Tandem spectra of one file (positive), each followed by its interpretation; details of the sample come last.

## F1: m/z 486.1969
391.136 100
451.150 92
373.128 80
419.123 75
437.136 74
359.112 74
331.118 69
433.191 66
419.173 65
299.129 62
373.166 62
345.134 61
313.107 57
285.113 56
Likely formula C22H28O11 ([M+NH4]+, ion C22H32NO11+). Confidence 0.90. RT = 378 s.
Peak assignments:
  345.134 = C19H21O6+
  359.112 = C19H19O7+
  373.128 = C20H21O7+
  373.166 = C21H25O6+

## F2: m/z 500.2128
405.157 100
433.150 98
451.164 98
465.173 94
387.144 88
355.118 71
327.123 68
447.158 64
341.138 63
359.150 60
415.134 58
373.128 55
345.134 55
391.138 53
Ion formula probably C23H34NO11+. Confidence 0.51. RT = 362 s.
Peak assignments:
  341.138 = C20H21O5+
  355.118 = C20H19O6+
  359.150 = C20H23O6+
  373.128 = C20H21O7+
  387.144 = C21H23O7+
  391.138 = C20H23O8+
  405.157 = C21H25O8+ loss of C2H9NO3
  433.150 = C22H25O9+ loss of CH9NO2

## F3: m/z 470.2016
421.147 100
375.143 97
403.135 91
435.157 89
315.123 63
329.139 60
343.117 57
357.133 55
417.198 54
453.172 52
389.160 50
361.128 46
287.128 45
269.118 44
Likely formula C22H28O10 ([M+NH4]+, ion C22H32NO10+). Confidence 0.96. RT = 396 s.
Peak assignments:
  287.128 = C17H19O4+
  329.139 = C19H21O5+
  343.117 = C19H19O6+
  357.133 = C20H21O6+
  361.128 = C19H21O7+
  389.160 = C21H25O7+ loss of CH7NO3

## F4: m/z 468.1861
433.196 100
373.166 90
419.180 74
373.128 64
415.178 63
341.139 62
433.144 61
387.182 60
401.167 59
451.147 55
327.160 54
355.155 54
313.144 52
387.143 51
Likely formula C22H26O10 ([M+NH4]+, ion C22H30NO10+). RT = 373 s

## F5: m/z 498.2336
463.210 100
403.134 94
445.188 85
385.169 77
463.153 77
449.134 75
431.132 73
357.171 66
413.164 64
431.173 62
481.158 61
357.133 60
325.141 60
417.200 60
The ion is C24H36NO10+. A better scan would help confirm this. Much of the strong signal is not assigned to this ion. RT = 372 s

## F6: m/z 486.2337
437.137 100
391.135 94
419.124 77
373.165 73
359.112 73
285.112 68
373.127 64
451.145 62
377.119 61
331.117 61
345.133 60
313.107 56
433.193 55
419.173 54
The ion is C23H36NO10+. RT = 384 s

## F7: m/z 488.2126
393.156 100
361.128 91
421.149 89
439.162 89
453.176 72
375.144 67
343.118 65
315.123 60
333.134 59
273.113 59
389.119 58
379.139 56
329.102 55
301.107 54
Likely formula C22H30O11 ([M+NH4]+, ion C22H34NO11+). Confidence 0.75. RT = 390 s.
Peak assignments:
  343.118 = C19H19O6+
  361.128 = C19H21O7+
  375.144 = C20H23O7+
  379.139 = C19H23O8+
  393.156 = C20H25O8+ loss of C2H9NO3
  421.149 = C21H25O9+ loss of CH9NO2
  439.162 = C21H27O10+ loss of CH7NO
  453.176 = C22H29O10+ loss of H2O + NH3

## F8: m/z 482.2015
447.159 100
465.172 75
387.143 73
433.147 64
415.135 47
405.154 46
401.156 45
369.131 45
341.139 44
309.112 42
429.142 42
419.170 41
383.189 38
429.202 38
The ion is C23H32NO10+. RT = 371 s

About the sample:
Source given for the study: environmental samples
Instrument: Q Exactive
Preparation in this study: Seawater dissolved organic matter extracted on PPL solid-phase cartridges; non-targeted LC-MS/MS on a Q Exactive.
Extract: PPL solid-phase extraction
Setting: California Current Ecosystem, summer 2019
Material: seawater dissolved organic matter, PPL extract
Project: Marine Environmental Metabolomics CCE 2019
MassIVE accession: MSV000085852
